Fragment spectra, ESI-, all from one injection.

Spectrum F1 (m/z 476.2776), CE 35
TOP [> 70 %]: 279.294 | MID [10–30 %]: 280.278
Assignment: Tentatively the lipid LPE 18:2 (C23H44NO7P, [M-H]-). A better scan would help confirm this. Observed at 78.9 min.

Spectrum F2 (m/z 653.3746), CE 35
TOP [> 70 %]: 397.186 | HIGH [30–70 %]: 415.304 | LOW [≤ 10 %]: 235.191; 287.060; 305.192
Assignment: Tentative composition C31H57O14-. A better scan would help confirm this. Much of the strong signal is not assigned to this ion. Observed at 79.0 min.

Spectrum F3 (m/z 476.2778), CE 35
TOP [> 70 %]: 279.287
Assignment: The ion is C23H43NO7P-. A better scan would help confirm this. Much of the strong signal is not assigned to this ion. Observed at 79.6 min.

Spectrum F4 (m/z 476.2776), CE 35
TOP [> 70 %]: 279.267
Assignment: The ion is C23H43NO7P-. A better scan would help confirm this. Observed at 79.7 min.

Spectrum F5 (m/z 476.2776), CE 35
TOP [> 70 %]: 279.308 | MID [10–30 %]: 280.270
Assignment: The ion is C23H43NO7P-. A better scan would help confirm this. Observed at 79.7 min.

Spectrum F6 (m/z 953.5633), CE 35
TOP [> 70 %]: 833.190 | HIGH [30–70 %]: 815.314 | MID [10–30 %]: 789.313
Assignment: The ion is C46H87N2O14P2-. This ion alone may not settle the call. Much of the strong signal is not assigned to this ion. Observed at 79.8 min.

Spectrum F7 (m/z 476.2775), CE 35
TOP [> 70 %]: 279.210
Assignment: Ion C23H43NO7P-, likely [M-H]- of C23H44NO7P; structure open. A better scan would help confirm this. Observed at 80.2 min.
Peaks: 279.210 C14H32O3P-

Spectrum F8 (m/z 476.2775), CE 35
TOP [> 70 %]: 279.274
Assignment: The ion is C23H43NO7P-. A better scan would help confirm this. Observed at 80.2 min.

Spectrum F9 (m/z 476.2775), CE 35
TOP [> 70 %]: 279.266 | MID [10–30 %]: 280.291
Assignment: The ion is C23H43NO7P-. A better scan would help confirm this. Observed at 80.2 min.

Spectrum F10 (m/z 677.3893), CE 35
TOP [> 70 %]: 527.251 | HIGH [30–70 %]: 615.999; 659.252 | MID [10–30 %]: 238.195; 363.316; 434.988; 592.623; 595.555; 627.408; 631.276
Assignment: Tentative composition C37H57O11-. Much of the strong signal is not assigned to this ion. Observed at 80.3 min.

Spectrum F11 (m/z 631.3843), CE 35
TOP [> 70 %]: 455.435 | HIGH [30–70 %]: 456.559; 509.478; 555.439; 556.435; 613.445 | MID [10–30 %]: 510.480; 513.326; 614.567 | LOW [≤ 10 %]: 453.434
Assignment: Tentative composition C36H55O9-. This ion alone may not settle the call. Much of the strong signal is not assigned to this ion. Observed at 80.4 min.

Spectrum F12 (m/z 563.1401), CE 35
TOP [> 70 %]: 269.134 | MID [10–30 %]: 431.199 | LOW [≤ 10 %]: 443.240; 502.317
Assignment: Ion C26H27O14-, likely [M-H]- of C26H28O14; structure open. A better scan would help confirm this. The spectrum may be mixed. Observed at 81.1 min.
Ranked candidates for C26H28O14 [M-H]-: Apiin, O=c1cc(-c2ccc(O)cc2)oc2cc(OC3OC(CO)C(O)C(O)C3OC3OCC(O)(CO)C3O)cc(O)c12 (30%); O=c1cc(-c2ccc(O)cc2)oc2cc(OC3OC(CO)C(OC4OCC(O)(CO)C4O)C(O)C3O)cc(O)c12 (5%); O=c1cc(-c2ccc(OC3OC(CO)C(OC4OC(CO)C(O)C4O)C(O)C3O)cc2)oc2cc(O)cc(O)c12 (4%); lucidin 3-O-beta-primveroside, O=C1c2ccccc2C(=O)c2c1cc(OC1OC(COC3OCC(O)C(O)C3O)C(O)C(O)C1O)c(CO)c2O (4%); O=c1cc(-c2ccc(O)cc2)oc2cc(OC3OC(CO)C(O)C(O)C3OC3OCC(O)C(O)C3O)cc(O)c12 (3%); not listed (54%)
Peaks: 269.134 C21H17-

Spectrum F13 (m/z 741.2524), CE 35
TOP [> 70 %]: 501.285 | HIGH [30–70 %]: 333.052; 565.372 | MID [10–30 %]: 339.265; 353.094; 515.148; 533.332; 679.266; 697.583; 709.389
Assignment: Tentative composition C38H41N6O6S2-. A better scan would help confirm this. Observed at 81.3 min.

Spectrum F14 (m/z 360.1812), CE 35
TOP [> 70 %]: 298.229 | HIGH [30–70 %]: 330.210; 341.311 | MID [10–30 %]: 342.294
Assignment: Tentative composition C20H26NO5-. A better scan would help confirm this. Much of the strong signal is not assigned to this ion. Observed at 82.2 min.

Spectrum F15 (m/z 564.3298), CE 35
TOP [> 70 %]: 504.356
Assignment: Tentative composition C27H51NO9P-. Observed at 82.5 min.

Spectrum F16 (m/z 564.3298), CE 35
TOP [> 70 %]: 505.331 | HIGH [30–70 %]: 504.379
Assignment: Ion C27H51NO9P-, likely [M+HCOO]- of C26H50NO7P; structure open. Likely class: Glycerophospholipids. A better scan would help confirm this. Observed at 82.5 min.
Peaks: 505.331 C26H50O7P- loss of CHNO2

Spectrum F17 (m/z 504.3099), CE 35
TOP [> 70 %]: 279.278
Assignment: Tentative composition C25H47NO7P-. This ion alone may not settle the call. Observed at 82.6 min.

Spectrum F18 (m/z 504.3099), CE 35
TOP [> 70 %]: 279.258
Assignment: Tentative composition C25H47NO7P-. This ion alone may not settle the call. Observed at 82.7 min.

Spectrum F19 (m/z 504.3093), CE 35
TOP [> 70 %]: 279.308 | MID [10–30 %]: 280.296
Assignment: The ion is C25H47NO7P-. A better scan would help confirm this. Observed at 82.8 min.

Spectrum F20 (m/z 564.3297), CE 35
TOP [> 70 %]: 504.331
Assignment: Tentative composition C27H51NO9P-. A better scan would help confirm this. Observed at 83.0 min.

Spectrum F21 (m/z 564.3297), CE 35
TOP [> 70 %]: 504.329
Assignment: Tentative composition C27H51NO9P-. A better scan would help confirm this. Observed at 83.1 min.

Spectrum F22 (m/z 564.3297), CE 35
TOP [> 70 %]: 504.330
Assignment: Tentative composition C27H51NO9P-. A better scan would help confirm this. Observed at 83.1 min.

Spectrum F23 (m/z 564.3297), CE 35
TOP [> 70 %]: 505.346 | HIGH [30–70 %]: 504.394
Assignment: Tentative composition C27H51NO9P-. A better scan would help confirm this. Much of the strong signal is not assigned to this ion. Observed at 83.1 min.

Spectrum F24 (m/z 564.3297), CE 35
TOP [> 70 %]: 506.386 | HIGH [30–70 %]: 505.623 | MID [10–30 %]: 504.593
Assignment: Tentative composition C27H51NO9P-. A better scan would help confirm this. Much of the strong signal is not assigned to this ion. Observed at 83.2 min.

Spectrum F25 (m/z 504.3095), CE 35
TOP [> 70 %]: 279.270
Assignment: Ion C25H47NO7P-, likely [M-H]- of C25H48NO7P; structure open. Likely class: Glycerophospholipids. A better scan would help confirm this. Observed at 83.2 min.
Ranked candidates for C25H48NO7P [M-H]-: CCCCCC=CCC=CCCCCCCCC(=O)OCC(O)COP(=O)(O)OCCN(C)C (in silico) (12%); CCCCCC=CCC=CCCCCCCCC(=O)OC(CO)COP(=O)(O)OCCN(C)C (12%); not listed (76%)
Peaks: 279.270 C19H35O-

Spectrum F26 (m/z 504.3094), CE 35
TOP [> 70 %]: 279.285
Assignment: Tentative composition C25H47NO7P-. This ion alone may not settle the call. Observed at 83.2 min.

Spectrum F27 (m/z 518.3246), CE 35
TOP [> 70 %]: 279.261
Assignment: Tentative composition C26H49NO7P-. A better scan would help confirm this. Much of the strong signal is not assigned to this ion. The spectrum may be mixed. Observed at 83.6 min.

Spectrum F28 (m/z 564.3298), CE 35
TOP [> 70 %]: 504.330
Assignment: Tentative composition C27H51NO9P-. A better scan would help confirm this. Observed at 83.6 min.

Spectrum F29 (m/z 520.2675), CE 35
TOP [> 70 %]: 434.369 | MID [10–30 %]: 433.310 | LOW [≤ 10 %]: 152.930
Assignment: Tentative composition C24H43NO9P-. A better scan would help confirm this. Much of the strong signal is not assigned to this ion. Observed at 83.8 min.

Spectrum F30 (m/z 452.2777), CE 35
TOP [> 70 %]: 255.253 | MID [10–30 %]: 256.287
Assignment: The ion is C21H43NO7P-. A better scan would help confirm this. Observed at 84.1 min.

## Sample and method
Listed for the study as a whole: Petroselinum crispum, blank sample
Instrument: LTQ-FT (Thermo Fisher Scientific)
Run details: cultivar: Paramount; tissue: root; organism: Petroselinum crispum; treatment: cultivation shelf grown, 34S labeled
Data set: LC-MS analysis of parsley
Accession: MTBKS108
